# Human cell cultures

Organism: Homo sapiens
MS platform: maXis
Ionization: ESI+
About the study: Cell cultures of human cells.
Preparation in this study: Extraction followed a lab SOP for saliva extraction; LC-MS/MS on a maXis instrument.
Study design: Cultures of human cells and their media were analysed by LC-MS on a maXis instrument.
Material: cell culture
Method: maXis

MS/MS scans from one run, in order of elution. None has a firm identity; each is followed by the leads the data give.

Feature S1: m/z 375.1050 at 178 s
253.1326 100 C14H18N2NaO+
331.1081 63 C15H20N2NaO3S+ loss of CO2
375.1038 46 precursor
192.0364 25
332.1110 21
254.1429 13
177.1093 13
365.0796 9
333.1035 9
143.0948 9
311.1268 9
232.0125 7
273.0538 7
293.0686 7
-> C16H20N2NaO5S+; most likely C16H20N2O5S as [M+Na]+. No structure assigned. This scan alone may not settle the call. Confidence 0.71.
Structure candidates for C16H20N2O5S [M+Na]+, most likely first: Benzylpenicilloic acid, CC1(C)SC(C(NC(=O)Cc2ccccc2)C(=O)O)NC1C(=O)O, p=0.34 | CC(C)(S)C(NC=C(NC(=O)Cc1ccccc1)C(=O)O)C(=O)O, p=0.06 | CC1(C)C(C(=O)O)N2C(=O)C(NC(=O)Cc3ccccc3)C2[SH]1O, p=0.03 | other, p=0.57

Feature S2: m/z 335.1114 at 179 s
217.0640 100
220.0406 61
91.0538 21 C7H7+
218.0192 18
219.0665 17
307.1175 14
160.0479 13
273.0639 13
116.0716 11 C5H10NO2+
298.9023 11
159.0928 10 C10H11N2+
301.1957 10
225.8884 10
226.0289 10
-> [M+H]+ of C16H18N2O4S; a weak lead is Penicillin G, CC1(C)SC2C(NC(=O)Cc3ccccc3)C(=O)N2C1C(=O)O or something close to it. Confidence 0.60.
Structure candidates for C16H18N2O4S [M+H]+, most likely first: Penicillin G, CC1(C)SC2C(NC(=O)Cc3ccccc3)C(=O)N2C1C(=O)O, p=0.39 | other, p=0.61

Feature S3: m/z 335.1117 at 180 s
217.0642 100
220.0416 26
175.0798 18 C8H15O2S+
160.0458 17
202.0350 16 C11H8NOS+
218.0756 15
307.1007 13
131.0476 11
189.0197 11
200.0571 10
162.0328 10
318.1121 10
254.1295 10
261.1125 9 C15H17O4+ loss of CH2N2S
-> Likely Penicillin G, CC1(C)SC2C(NC(=O)Cc3ccccc3)C(=O)N2C1C(=O)O or a close isomer (C16H18N2O4S, [M+H]+). This scan alone may not settle the call. Confidence 0.79.
Structure candidates for C16H18N2O4S [M+H]+, most likely first: Penicillin G, CC1(C)SC2C(NC(=O)Cc3ccccc3)C(=O)N2C1C(=O)O, p=0.28 | other, p=0.72

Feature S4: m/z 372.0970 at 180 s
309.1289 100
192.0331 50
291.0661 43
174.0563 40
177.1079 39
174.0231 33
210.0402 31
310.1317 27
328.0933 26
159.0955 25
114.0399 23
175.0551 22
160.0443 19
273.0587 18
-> Neutral losses: C6H10O5 to 210.0402, C6H12O6 to 192.0331.

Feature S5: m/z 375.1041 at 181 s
375.1001 100 precursor
331.1083 99 C15H20N2NaO3S+ loss of CO2
253.1300 80
254.1332 20
291.0643 16
311.1163 15
332.1225 13
310.1438 9
295.0568 8
324.1154 7
193.0317 7
231.1633 7
373.2222 6
216.0613 6
-> Best ion formula, uncertain: C16H20N2NaO5S+. This scan alone may not settle the call. Confidence 0.59.
Structure candidates for C16H20N2O5S [M+Na]+, most likely first: Benzylpenicilloic acid, CC1(C)SC(C(NC(=O)Cc2ccccc2)C(=O)O)NC1C(=O)O, p=0.29 | CC(C)(S)C(NC=C(NC(=O)Cc1ccccc1)C(=O)O)C(=O)O, p=0.06 | CC1(C)C(C(=O)O)N2C(=O)C(NC(=O)Cc3ccccc3)C2[SH]1O, p=0.03 | other, p=0.62

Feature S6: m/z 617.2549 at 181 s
309.1253 100
174.0606 16 C7H12NO2S+
177.1038 11 C10H13N2O+
310.1329 9
253.1307 8
100.0411 7 C4H6NO2+
311.1234 5
229.9237 5
194.0727 5 C12H8N3+
264.1144 5 C16H14N3O+
236.1075 5
272.0209 5
570.2816 4
271.9798 4
-> Best ion formula, uncertain: C30H41N4O6S2+. This scan alone may not settle the call. Confidence 0.63.
Structure candidates for C15H20N2O3S [2M+H]+, most likely first: benzylpenilloic acid, CC1(C)SC(CNC(=O)Cc2ccccc2)NC1C(=O)O, p=0.30 | other, p=0.70

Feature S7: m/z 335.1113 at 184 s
335.1078 100 precursor
217.0623 70 C11H9N2O3+
218.0765 47
160.0412 42 C9H6NO2+
159.0994 36
171.0567 36 C10H7N2O+
91.0582 29 C4H11S+
220.0412 28
135.0806 27 C9H11O+
298.2299 26
176.0620 25
203.0788 23
256.0834 23
271.0806 17
-> [M+H]+ of C16H18N2O4S; a weak lead is Penicillin G, CC1(C)SC2C(NC(=O)Cc3ccccc3)C(=O)N2C1C(=O)O or something close to it. Confidence 0.60.
Structure candidates for C16H18N2O4S [M+H]+, most likely first: Penicillin G, CC1(C)SC2C(NC(=O)Cc3ccccc3)C(=O)N2C1C(=O)O, p=0.39 | CC1(C(=O)O)CSC2C(NC(=O)Cc3ccccc3)C(=O)N2C1, p=0.04 | other, p=0.57

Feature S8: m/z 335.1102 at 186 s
335.1076 100 precursor
217.0625 63 C11H9N2O3+
220.0372 34
116.0727 33 C5H10NO2+
317.0965 22 C16H17N2O3S+ loss of H2O
256.0879 18
160.0462 15
91.0553 13 C7H7+
99.0493 13
176.0773 13
132.1022 11 C6H14NO2+
273.0176 11
218.0644 10
300.0800 9
-> C16H19N2O4S+; most likely C16H18N2O4S as [M+H]+. No structure assigned. Confidence 0.86.
Structure candidates for C16H18N2O4S [M+H]+, most likely first: Penicillin G, CC1(C)SC2C(NC(=O)Cc3ccccc3)C(=O)N2C1C(=O)O, p=0.35 | CC1(C(=O)O)CSC2C(NC(=O)Cc3ccccc3)C(=O)N2C1, p=0.04 | other, p=0.61

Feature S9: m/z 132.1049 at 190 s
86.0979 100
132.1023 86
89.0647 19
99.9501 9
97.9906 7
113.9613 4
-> Neutral losses: CH2O2 to 86.0979. Low-mass fragments fit 86.0979 C5H12N+. Commonly read as 86.0979 (leucine or isoleucine immonium), though other structures fit.

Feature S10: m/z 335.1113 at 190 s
217.0642 100 C8H13N2O3S+
116.0682 28
218.0682 22
102.0920 20 C5H12NO+
203.0768 20
220.0472 16
290.1188 15
98.1019 14
270.0433 14
219.0780 11 C11H11N2O3+
256.0843 10
174.0725 9
333.1425 9
333.1670 9
-> C16H19N2O4S+; most likely C16H18N2O4S as [M+H]+. No structure assigned. This scan alone may not settle the call. Confidence 0.80.
Structure candidates for C16H18N2O4S [M+H]+, most likely first: Penicillin G, CC1(C)SC2C(NC(=O)Cc3ccccc3)C(=O)N2C1C(=O)O, p=0.25 | CC1(C(=O)O)CSC2C(NC(=O)Cc3ccccc3)C(=O)N2C1, p=0.03 | other, p=0.72

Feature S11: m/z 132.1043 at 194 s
132.1018 100 precursor
86.0978 40 C5H12N+ loss of CH2O2
116.9815 15
113.9677 11
115.9659 7
99.8824 6
-> C6H14NO2+; most likely C6H13NO2 as [M+H]+. No structure assigned. This scan alone may not settle the call. Confidence 0.89.
Structure candidates for C6H13NO2 [M+H]+, most likely first: Leucine, CC(C)CC(N)C(=O)O, p=0.40 | Isoleucine, CCC(C)C(N)C(=O)O, p=0.09 | other, p=0.51

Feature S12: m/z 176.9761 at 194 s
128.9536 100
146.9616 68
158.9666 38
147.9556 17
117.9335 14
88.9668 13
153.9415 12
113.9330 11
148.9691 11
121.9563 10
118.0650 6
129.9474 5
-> Likely inorganic or metal-containing ion. Confidence 0.80.

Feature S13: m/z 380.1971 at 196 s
173.0816 100 C8H13O4+
217.1093 60 C10H17O5+
345.1562 22 C16H25O8+ loss of H2O + NH3
218.1149 20
174.0892 18
155.0704 11 C8H11O3+
101.0589 11 C5H9O2+
221.1700 11
246.9366 11
298.0467 10
282.0885 10
250.0881 10
132.0098 10
217.0653 9
-> [M+NH4]+ of C16H26O9; best candidate, uncertain: O=C(O)CCCCC(=O)OCCOCCOC(=O)CCCCC(=O)O. Likely class: Carboxylic acids and derivatives. This scan alone may not settle the call. Confidence 0.68.
Structure candidates for C16H26O9 [M+NH4]+, most likely first: O=C(O)CCCCC(=O)OCCOCCOC(=O)CCCCC(=O)O, p=0.68 | other, p=0.32

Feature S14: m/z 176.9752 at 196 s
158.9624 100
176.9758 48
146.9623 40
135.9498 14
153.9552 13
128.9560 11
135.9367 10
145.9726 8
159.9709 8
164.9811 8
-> Likely inorganic or metal-containing ion. Confidence 0.80.

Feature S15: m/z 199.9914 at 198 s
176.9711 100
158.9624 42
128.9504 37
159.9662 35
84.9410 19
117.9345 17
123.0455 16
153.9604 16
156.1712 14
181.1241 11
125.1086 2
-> Likely inorganic or metal-containing ion. Confidence 0.80.
